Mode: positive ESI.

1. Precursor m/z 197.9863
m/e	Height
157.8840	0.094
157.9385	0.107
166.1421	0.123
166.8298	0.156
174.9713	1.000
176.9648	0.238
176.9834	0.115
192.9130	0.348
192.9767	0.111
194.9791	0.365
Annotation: Likely inorganic or metal-containing ion. It comes off at 10.0 min.

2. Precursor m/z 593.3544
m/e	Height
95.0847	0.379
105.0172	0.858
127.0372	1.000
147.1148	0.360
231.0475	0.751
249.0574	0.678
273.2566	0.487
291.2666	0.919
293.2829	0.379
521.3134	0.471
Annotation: By mass alone: 105.0172 C3H5O4+, 95.0847 C7H11+. It comes off at 4.1 min.

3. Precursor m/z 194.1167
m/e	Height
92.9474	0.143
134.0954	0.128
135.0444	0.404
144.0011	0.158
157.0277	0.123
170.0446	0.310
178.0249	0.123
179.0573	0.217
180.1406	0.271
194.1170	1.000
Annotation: Mass differences fit C3H9N to 135.0444, C2H4O2 to 134.0954. By mass alone: 134.0954 C9H12N+. It comes off at 9.1 min.

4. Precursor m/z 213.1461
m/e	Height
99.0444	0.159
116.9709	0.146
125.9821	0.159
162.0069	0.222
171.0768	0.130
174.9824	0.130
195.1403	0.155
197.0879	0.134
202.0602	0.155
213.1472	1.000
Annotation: No annotation. It comes off at 3.8 min.

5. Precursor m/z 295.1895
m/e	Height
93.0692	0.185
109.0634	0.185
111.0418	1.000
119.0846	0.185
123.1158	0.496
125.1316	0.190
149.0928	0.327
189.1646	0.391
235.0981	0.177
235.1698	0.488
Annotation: By mass alone: 125.1316 C9H17+, 123.1158 C9H15+, 119.0846 C9H11+, 93.0692 C7H9+. It comes off at 6.3 min.

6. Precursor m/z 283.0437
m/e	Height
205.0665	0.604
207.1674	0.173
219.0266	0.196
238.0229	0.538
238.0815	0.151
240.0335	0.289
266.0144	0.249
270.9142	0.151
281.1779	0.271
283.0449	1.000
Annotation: Mass differences fit CH3NO to 238.0229, CH2O2 + H2O to 219.0266. It comes off at 4.7 min.

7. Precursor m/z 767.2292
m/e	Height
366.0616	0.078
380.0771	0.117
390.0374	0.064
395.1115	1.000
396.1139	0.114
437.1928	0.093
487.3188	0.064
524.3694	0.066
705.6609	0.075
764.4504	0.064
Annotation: Best ion formula, uncertain: C40H40NaO14+. A better scan would help confirm this. It comes off at 5.7 min.
Annotated peaks: 437.1928 C26H29O6+; 395.1115 C13H24NaO12+

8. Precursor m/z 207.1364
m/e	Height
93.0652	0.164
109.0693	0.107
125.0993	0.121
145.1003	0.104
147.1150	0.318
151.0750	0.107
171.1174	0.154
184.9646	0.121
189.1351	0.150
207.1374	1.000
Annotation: Best ion formula, uncertain: C13H19O2+. It comes off at 5.0 min.

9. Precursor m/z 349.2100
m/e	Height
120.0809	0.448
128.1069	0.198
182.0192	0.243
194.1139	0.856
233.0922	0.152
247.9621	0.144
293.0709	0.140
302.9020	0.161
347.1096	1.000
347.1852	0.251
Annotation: Best ion formula, uncertain: C19H29N2O4+. Much of the strong signal is not assigned to this ion. It comes off at 4.8 min.

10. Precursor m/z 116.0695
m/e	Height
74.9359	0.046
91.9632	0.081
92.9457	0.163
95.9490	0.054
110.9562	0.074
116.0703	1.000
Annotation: Best ion formula, uncertain: C5H10NO2+. It comes off at 12.7 min.

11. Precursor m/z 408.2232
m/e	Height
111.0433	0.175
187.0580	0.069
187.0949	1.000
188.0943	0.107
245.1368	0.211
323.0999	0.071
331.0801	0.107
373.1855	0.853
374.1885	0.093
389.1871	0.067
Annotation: Mass differences fit H2O + NH3 to 373.1855. By mass alone: 111.0433 C6H7O2+. It comes off at 3.8 min.

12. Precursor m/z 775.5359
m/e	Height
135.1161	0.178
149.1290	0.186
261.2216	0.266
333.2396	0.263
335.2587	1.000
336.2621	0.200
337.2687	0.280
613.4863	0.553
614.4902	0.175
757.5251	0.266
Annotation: Mass differences fit H2O to 757.5251. By mass alone: 135.1161 C10H15+. It comes off at 12.1 min.

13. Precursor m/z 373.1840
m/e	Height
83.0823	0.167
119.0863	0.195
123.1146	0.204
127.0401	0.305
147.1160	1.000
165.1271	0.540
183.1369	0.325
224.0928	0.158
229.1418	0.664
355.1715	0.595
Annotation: Best ion formula, uncertain: C18H29O8+. It comes off at 4.3 min.
Annotated peaks: 355.1715 C18H27O7+ (loss of H2O); 229.1418 C12H21O4+ (loss of C6H8O4); 183.1369 C11H19O2+ (loss of C7H10O6); 165.1271 C11H17O+; 147.1160 C11H15+

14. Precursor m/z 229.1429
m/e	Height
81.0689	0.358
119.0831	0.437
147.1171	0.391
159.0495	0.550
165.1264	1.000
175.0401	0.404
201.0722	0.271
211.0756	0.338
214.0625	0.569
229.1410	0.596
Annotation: Mass differences fit CH2O2 + H2O to 165.1264. By mass alone: 165.1264 C11H17O+, 81.0689 C6H9+. It comes off at 4.3 min.

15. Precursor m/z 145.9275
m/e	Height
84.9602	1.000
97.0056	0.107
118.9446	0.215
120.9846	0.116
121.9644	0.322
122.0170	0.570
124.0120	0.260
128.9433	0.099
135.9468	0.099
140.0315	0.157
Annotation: Likely inorganic or metal-containing ion. It comes off at 15.0 min.

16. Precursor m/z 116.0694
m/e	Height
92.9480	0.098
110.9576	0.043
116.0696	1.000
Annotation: Best ion formula, uncertain: C5H10NO2+. A better scan would help confirm this. It comes off at 13.3 min.

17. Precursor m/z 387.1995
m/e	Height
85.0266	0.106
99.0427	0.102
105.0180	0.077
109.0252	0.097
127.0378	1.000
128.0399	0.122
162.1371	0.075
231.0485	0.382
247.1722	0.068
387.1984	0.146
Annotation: Best ion formula, uncertain: C19H31O8+. It comes off at 4.6 min.
Annotated peaks: 387.1984 precursor; 231.0485 C9H11O7+ (loss of C10H20O); 127.0378 C6H7O3+; 105.0180 C3H5O4+; 99.0427 C5H7O2+

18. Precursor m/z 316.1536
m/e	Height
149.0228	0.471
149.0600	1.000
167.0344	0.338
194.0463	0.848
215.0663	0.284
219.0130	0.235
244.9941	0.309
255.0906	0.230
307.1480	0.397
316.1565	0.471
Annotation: No confident match or formula. It comes off at 4.3 min.

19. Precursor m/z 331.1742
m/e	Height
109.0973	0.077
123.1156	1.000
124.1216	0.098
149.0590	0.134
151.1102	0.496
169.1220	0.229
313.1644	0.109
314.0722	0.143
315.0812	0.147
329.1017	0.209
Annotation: C16H27O7+; most likely C16H26O7 as [M+H]+. No structure assigned. A better scan would help confirm this. It comes off at 3.9 min.
Annotated peaks: 151.1102 C10H15O+ (loss of C6H12O6); 149.0590 C9H9O2+ (loss of C7H18O5); 123.1156 C9H15+
Possible structures for C16H26O7 [M+H]+ (probability): Picrocrocin, CC1=C(C=O)C(C)(C)CC(OC2OC(CO)C(O)C(O)C2O)C1 (0.14); Schizonepetoside C, CC(COC1OC(CO)C(O)C(O)C1O)=C1CCC(C)CC1=O (0.06); CC1=CC(=O)CC(C)(C)C1COCC1OC(O)C(O)C(O)C1O (0.05); none of these (0.75)

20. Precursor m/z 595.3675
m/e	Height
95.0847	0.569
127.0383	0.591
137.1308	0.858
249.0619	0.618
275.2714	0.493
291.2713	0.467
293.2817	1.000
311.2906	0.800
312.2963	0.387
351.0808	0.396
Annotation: By mass alone: 137.1308 C10H17+, 127.0383 C6H7O3+, 95.0847 C7H11+. It comes off at 4.1 min.

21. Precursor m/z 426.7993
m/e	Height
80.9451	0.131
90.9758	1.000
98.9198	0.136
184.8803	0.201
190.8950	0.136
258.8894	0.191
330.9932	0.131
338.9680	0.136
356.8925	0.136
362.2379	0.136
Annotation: Likely inorganic or metal-containing ion. It comes off at 14.3 min.

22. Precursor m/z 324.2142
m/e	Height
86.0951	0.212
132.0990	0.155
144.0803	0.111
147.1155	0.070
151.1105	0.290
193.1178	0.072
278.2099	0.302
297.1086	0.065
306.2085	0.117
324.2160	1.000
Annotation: Tentatively JA-L-Ile, CCC=CCC1C(=O)CCC1CC(=O)NC(C(=O)O)C(C)CC or a related isomer (C18H29NO4, [M+H]+). It comes off at 4.9 min.

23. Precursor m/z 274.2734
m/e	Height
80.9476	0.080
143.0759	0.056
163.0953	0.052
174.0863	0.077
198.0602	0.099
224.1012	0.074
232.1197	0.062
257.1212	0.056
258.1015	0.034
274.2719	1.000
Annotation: Best ion formula, uncertain: C16H36NO2+. A better scan would help confirm this. It comes off at 12.7 min.

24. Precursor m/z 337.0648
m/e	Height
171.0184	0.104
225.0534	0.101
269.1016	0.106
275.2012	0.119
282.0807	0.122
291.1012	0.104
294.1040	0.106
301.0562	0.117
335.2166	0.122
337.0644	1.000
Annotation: Best ion formula, uncertain: C17H14NaO6+. Another ion of the same compound would help confirm this. It comes off at 4.8 min.

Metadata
Organism: Citrus sinensis
Instrument: maXis 4G
Preparation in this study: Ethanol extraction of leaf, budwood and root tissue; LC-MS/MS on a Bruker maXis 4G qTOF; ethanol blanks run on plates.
Sample metadata: setting: orchard grove; disease rating: 2; material: Roots; health: Survivor; extract: ethanol; genotype: rootstock Sour Orange; strain: Parson Brown scion
Data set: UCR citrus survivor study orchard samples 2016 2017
